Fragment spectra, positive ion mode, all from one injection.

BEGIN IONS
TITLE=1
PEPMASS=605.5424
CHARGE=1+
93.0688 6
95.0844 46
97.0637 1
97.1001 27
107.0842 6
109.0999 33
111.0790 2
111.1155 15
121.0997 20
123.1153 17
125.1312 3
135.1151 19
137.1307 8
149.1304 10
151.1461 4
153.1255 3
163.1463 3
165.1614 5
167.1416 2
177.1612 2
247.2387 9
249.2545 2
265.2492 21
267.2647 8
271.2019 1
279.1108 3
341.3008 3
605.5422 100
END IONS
Ion formula probably C39H71O4+. The selected precursor is its M+2 isotope peak. tR 60.0 min.

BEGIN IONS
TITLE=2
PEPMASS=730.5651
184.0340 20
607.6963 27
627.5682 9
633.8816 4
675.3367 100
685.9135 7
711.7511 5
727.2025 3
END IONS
Ion formula probably C41H79NO7P+. The selected precursor is its M+2 isotope peak. tR 60.3 min.

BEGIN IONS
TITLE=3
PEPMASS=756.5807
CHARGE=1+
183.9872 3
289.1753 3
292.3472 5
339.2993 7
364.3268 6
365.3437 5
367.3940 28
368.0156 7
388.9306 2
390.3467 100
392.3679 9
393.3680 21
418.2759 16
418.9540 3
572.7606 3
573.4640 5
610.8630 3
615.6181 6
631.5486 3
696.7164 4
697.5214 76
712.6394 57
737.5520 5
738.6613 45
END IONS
Ion formula probably C43H81NO7P+. The selected precursor is its M+2 isotope peak. tR 60.8 min.

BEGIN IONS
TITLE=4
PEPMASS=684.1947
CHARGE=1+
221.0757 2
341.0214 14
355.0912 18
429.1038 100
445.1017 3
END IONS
Likely siloxane background ion. A better scan would help confirm this. tR 61.4 min.

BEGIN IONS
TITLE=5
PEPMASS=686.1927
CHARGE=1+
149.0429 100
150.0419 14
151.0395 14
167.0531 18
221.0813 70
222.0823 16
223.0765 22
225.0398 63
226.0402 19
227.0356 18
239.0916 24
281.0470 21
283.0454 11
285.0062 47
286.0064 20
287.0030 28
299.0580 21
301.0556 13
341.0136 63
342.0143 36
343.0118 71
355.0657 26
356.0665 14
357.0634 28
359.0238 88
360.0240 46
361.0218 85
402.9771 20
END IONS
Likely siloxane background ion. tR 61.4 min.

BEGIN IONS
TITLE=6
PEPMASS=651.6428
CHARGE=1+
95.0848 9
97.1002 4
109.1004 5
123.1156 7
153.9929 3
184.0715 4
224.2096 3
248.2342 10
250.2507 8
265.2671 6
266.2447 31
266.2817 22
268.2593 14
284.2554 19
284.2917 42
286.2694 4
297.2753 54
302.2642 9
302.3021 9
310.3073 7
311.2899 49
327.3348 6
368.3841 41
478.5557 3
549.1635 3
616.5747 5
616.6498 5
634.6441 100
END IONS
Small ions: 109.1004 C8H13+, 95.0848 C7H11+. Formula: undetermined. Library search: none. tR 63.0 min.

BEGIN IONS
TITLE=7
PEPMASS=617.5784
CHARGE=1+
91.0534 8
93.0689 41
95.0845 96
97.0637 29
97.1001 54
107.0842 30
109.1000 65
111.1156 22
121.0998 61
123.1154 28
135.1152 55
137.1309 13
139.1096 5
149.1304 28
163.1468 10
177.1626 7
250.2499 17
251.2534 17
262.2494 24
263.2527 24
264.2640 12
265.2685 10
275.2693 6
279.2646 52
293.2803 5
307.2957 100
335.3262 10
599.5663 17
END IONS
Neutral losses: H2O to 599.5663. Small ions: 91.0534 C7H7+. Formula: undetermined. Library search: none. tR 63.3 min.

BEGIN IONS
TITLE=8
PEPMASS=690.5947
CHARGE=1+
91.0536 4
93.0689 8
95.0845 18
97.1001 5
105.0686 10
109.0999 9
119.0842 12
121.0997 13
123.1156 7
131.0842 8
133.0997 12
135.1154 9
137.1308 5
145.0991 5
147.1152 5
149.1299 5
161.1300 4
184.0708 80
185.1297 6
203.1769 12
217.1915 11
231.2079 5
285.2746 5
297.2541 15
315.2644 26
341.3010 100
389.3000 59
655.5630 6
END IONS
Likely inorganic or metal-containing ion. A better scan would help confirm this. tR 63.4 min.

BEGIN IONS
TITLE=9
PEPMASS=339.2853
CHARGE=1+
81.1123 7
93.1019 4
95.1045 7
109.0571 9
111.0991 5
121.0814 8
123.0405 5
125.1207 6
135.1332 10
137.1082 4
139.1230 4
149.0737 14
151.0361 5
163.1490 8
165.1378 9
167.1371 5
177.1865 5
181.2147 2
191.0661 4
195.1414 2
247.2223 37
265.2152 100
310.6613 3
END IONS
Small ions: 163.1490 C12H19+. Formula: undetermined. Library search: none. tR 63.4 min.

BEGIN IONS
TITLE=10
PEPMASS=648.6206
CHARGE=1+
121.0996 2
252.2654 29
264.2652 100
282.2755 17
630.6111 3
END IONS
Likely inorganic or metal-containing ion. A better scan would help confirm this. tR 64.9 min.

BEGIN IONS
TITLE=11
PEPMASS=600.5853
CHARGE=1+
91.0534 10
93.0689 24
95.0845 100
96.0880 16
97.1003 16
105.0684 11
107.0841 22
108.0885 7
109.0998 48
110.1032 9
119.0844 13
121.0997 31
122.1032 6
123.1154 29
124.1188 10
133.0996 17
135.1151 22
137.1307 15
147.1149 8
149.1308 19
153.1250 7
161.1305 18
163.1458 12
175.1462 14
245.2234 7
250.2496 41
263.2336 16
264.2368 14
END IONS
Small ions: 97.1003 C7H13+, 91.0534 C7H7+. Formula: undetermined. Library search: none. tR 65.4 min.

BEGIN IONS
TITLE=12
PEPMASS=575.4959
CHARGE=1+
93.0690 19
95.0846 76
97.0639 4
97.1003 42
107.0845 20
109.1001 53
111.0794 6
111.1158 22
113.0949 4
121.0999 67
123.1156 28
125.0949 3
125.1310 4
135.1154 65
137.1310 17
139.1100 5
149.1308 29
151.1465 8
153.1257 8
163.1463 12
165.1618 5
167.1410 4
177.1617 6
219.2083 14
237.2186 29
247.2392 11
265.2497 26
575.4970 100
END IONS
Small ions: 95.0846 C7H11+, 93.0690 C7H9+. Formula: undetermined. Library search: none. tR 65.8 min.

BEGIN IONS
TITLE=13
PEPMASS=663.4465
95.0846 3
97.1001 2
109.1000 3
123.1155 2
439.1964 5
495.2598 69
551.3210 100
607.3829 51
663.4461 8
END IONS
Neutral losses: C4H8 to 607.3829. Tentative formulas, best first: C38H63O9+ (score 0.71, explains 84%). The first would be C38H62O9 as [M+H]+. Under C38H63O9+: assigned ions: 607.3829 C34H55O9+, 551.3210 C30H47O9+, 495.2598 C26H39O9+, 439.1964 C22H31O9+. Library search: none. tR 68.3 min.

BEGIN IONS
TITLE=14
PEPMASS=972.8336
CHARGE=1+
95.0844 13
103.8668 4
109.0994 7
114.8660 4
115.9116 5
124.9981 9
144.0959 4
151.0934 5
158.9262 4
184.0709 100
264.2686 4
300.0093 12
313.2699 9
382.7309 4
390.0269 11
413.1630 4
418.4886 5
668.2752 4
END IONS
Ion formula probably C57H115NO8P+. A better scan would help confirm this. tR 68.8 min.

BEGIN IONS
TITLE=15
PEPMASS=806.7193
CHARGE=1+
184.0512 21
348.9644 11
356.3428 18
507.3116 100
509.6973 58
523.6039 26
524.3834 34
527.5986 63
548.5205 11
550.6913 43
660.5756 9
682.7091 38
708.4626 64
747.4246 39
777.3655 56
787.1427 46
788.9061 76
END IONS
Ion formula probably C50H96NO6+. A better scan would help confirm this. tR 69.0 min.

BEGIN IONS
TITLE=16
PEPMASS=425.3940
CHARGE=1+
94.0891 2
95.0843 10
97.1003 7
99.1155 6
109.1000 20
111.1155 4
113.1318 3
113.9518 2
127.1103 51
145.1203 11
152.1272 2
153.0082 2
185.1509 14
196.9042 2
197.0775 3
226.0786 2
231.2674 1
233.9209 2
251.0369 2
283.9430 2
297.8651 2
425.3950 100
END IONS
Small ions: 113.1318 C8H17+, 97.1003 C7H13+. Formula: undetermined. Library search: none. tR 69.2 min.

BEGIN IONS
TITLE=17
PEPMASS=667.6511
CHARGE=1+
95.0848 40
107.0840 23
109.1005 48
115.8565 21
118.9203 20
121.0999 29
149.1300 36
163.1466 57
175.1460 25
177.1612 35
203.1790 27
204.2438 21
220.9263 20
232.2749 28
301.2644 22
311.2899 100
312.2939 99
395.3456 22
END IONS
Small ions: 109.1005 C8H13+, 95.0848 C7H11+. Formula: undetermined. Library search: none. tR 69.3 min.

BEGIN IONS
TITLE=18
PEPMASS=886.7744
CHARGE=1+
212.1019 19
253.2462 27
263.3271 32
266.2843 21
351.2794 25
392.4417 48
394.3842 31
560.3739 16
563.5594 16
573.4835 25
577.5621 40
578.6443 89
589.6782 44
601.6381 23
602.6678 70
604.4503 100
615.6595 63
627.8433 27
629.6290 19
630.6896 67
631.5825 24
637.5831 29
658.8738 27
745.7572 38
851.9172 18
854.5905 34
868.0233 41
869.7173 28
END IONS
Ion formula probably C56H102NO6+. The selected precursor is its M+2 isotope peak. tR 70.1 min.

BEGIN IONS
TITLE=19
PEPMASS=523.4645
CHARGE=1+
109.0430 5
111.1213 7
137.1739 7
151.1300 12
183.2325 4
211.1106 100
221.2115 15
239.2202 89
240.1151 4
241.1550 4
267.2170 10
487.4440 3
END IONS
Ion formula probably C33H61O4+. The selected precursor is its M+2 isotope peak. tR 70.5 min.

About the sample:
Organism or sample type: Homo sapiens
Instrument: LTQ Orbitrap Velos
Time: 24 h
Extract: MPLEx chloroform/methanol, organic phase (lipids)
Treatment: pandemic H1N1 influenza virus (Cal04)
Material: cultured lung cells, lipid extract
Method: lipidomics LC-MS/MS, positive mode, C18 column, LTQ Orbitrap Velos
Strain: Calu-3
Project: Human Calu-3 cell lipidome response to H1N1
Keywords: omics, lipidomics, H7N9
MassIVE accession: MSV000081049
